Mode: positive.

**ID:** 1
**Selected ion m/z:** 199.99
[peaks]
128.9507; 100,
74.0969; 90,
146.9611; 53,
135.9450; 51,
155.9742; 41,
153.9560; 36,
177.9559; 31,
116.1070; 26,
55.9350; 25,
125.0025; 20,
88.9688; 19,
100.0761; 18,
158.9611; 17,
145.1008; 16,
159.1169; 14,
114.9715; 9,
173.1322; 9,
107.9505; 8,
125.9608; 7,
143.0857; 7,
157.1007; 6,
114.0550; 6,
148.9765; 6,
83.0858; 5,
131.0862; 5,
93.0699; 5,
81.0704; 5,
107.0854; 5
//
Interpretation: Probably not a sample metabolite as such: iron adduct ion, FeC4H13O3Cl+. (p = 0.94). It comes off at 172 s.

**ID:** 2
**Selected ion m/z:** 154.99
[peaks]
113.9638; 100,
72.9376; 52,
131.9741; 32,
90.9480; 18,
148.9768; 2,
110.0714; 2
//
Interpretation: Likely inorganic or metal-containing ion. (p = 0.80). It comes off at 173 s.

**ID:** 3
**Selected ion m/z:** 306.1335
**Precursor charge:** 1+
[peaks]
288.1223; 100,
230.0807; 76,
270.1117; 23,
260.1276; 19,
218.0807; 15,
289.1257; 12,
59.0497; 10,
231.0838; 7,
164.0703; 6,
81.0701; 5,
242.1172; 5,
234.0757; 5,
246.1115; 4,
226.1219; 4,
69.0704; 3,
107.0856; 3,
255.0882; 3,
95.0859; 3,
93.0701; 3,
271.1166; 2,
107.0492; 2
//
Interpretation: Low-mass fragments fit 81.0701 C6H9+. No formula scored well. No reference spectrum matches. It comes off at 173 s.

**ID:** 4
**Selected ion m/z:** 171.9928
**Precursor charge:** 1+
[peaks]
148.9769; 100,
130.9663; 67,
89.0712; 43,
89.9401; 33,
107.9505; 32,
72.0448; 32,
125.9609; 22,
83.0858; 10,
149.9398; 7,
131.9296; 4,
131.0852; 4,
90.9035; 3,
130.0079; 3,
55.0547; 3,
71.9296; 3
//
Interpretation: Likely inorganic or metal-containing ion. (p = 0.80). It comes off at 173 s.

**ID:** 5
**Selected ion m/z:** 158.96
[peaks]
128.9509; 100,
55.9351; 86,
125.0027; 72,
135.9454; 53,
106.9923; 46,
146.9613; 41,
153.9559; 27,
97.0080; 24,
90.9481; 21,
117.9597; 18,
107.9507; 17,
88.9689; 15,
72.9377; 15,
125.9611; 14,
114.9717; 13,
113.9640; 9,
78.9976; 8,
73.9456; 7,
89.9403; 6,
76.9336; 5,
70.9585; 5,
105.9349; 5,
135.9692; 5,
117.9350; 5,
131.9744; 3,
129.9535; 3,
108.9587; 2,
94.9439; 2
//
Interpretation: Likely inorganic or metal-containing ion. (p = 0.80). It comes off at 175 s.

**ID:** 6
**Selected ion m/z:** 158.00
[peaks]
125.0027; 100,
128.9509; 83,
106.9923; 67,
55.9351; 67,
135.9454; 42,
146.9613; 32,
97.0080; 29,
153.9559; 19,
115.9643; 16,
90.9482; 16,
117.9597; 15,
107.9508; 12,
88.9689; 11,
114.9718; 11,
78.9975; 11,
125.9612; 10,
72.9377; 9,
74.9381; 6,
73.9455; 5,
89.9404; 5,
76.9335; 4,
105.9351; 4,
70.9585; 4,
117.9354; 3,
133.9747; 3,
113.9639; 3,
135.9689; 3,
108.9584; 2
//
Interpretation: Likely inorganic or metal-containing ion. (p = 0.80). It comes off at 175 s.

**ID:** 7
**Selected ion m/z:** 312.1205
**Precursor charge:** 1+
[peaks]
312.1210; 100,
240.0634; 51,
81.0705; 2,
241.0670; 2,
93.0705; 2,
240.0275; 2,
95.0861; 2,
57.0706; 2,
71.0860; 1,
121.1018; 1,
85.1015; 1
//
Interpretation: No formula scored well. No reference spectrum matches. It comes off at 175 s.

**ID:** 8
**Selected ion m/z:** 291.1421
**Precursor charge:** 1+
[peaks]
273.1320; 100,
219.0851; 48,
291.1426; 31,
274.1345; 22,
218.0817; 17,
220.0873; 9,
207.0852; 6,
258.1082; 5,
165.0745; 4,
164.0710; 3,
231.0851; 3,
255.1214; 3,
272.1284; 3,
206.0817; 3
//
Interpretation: The ion is C16H20NO4+. The selected precursor is its M+1 isotope peak. It comes off at 178 s.

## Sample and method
Organism: Euphorbiaceae
MS platform: Q-Exactive Plus
Preparation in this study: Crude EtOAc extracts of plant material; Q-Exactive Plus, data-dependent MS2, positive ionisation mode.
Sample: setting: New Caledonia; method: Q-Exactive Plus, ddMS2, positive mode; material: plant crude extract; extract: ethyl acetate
Project: New Caledonian Euphorbiaceae part1
Tags: euphorbiaceae, new-caledonia
MassIVE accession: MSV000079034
